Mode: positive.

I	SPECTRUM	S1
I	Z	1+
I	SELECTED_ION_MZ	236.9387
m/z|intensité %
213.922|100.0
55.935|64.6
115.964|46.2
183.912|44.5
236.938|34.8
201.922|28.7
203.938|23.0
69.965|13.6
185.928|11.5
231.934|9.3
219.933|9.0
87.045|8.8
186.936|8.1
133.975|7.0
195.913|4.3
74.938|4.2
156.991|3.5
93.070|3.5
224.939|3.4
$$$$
Reads as inorganic or metal-containing ion. RT 5.1 min.

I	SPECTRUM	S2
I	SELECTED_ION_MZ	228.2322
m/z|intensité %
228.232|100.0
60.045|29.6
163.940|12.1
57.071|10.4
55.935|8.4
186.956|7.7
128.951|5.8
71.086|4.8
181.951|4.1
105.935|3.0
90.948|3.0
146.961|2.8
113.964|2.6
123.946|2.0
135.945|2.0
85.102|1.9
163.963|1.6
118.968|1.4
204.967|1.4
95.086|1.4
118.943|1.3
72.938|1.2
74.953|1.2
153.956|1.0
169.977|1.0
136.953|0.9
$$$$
[M+H]+ of C14H29NO; a weak lead is N-dodecylacetamide, CCCCCCCCCCCCNC(C)=O or something close to it. RT 5.0 min.
Chance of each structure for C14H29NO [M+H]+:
54% N-dodecylacetamide, CCCCCCCCCCCCNC(C)=O
3% CC(=O)NCCCCCCCCCC(C)C (in silico)
43% something else
Assigned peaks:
m/z 57.071 C4H9+
m/z 60.045 C2H6NO+
m/z 71.086 C5H11+
m/z 85.102 C6H13+
m/z 95.086 C7H11+
m/z 228.232 precursor

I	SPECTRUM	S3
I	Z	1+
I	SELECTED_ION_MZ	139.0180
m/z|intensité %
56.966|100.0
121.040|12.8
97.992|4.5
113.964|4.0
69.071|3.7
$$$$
Likely calcium adduct ion: CaC4H7N2O+. RT 5.1 min.

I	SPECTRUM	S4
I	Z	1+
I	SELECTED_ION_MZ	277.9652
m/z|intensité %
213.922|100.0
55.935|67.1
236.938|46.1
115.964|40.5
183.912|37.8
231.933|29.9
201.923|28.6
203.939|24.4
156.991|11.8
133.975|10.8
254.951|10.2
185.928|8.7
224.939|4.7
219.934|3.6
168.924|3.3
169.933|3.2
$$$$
Reads as inorganic or metal-containing ion. RT 5.1 min.

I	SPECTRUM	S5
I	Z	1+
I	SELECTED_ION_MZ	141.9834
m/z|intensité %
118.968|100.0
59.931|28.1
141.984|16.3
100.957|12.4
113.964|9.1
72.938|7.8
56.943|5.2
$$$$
Reads as inorganic or metal-containing ion. RT 5.1 min.

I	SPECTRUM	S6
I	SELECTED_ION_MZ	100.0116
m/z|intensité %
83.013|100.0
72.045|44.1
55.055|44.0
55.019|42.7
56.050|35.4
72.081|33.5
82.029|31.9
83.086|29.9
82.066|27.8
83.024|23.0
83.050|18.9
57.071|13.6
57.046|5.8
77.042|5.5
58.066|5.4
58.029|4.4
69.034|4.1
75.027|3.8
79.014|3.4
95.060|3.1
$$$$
No formula scored well. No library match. RT 5.0 min.

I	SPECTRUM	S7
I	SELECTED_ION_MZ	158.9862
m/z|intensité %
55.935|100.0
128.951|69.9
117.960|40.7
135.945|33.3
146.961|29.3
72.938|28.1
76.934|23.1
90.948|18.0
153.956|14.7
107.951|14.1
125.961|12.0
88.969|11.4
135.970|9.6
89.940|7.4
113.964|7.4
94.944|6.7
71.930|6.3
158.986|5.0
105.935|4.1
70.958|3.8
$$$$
Reads as inorganic or metal-containing ion. RT 5.0 min.

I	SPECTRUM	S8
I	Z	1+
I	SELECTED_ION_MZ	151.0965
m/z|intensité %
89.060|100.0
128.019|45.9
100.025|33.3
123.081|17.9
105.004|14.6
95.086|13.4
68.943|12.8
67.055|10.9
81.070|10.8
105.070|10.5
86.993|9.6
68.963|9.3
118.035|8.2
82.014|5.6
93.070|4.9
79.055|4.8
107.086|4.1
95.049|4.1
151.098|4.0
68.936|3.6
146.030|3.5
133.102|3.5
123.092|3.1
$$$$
Likely Triethylene glycol, OCCOCCOCCO (C6H14O4, [M+H]+). RT 5.1 min.

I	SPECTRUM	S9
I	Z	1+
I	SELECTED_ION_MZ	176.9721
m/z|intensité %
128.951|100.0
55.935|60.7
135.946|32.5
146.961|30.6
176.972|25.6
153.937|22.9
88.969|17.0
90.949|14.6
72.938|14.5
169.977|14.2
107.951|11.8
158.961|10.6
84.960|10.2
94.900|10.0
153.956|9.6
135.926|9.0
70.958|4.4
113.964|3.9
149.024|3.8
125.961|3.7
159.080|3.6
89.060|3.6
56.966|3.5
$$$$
Reads as inorganic or metal-containing ion. RT 5.0 min.

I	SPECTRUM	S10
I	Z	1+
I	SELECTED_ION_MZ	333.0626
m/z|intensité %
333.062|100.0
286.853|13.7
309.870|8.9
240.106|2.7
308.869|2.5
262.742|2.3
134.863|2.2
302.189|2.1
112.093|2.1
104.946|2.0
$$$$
Reads as inorganic or metal-containing ion. This scan alone may not settle the call. RT 5.1 min.

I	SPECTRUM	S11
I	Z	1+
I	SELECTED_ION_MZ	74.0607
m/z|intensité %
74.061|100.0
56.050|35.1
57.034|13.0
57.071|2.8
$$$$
Tentative composition C3H8NO+. RT 5.1 min.
Chance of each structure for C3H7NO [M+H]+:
15% 2-aminoprop-2-en-1-ol, C=C(N)CO
11% N-Methylacetamide, CNC(C)=O
9% Propanamide, CCC(N)=O
8% 3-aminoprop-2-en-1-ol, NC=CCO
7% Aminoacetone, CC(=O)CN
50% something else
Assigned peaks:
m/z 56.050 C3H6N+ (H2O lost)
m/z 57.034 C3H5O+ (NH3 lost)
m/z 74.061 precursor

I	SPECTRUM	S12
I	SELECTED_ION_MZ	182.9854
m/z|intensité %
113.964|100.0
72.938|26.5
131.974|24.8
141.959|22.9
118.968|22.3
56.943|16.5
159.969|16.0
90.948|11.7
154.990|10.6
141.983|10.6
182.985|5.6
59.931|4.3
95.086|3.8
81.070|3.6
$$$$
Reads as inorganic or metal-containing ion. RT 5.1 min.

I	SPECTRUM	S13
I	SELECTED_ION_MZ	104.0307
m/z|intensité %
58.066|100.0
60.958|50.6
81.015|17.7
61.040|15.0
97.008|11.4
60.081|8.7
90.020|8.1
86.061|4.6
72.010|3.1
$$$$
No formula scored well. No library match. RT 5.0 min.

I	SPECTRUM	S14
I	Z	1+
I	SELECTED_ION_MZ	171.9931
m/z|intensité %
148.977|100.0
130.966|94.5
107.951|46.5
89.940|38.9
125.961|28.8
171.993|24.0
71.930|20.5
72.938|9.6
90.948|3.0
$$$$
Reads as inorganic or metal-containing ion. RT 5.1 min.

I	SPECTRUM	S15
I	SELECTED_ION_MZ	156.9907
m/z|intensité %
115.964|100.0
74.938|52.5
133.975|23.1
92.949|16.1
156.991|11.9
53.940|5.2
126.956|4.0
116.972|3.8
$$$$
Reads as inorganic or metal-containing ion. RT 5.1 min.

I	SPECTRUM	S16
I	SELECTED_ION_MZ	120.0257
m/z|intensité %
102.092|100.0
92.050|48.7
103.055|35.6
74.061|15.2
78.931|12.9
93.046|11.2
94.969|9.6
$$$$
No formula scored well. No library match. RT 5.1 min.

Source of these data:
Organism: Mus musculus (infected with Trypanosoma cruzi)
Instrument: Q Exactive
Study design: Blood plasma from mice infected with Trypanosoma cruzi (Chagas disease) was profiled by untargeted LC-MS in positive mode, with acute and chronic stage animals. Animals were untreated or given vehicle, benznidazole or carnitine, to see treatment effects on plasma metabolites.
Latitude and longitude as deposited: 35.19 N, 97.44 W
Treatment: vehicle
Extract: methanol (100%)
Material: blood plasma
Method: polar C18, positive mode, Q Exactive
Health: acute Chagas disease
Project: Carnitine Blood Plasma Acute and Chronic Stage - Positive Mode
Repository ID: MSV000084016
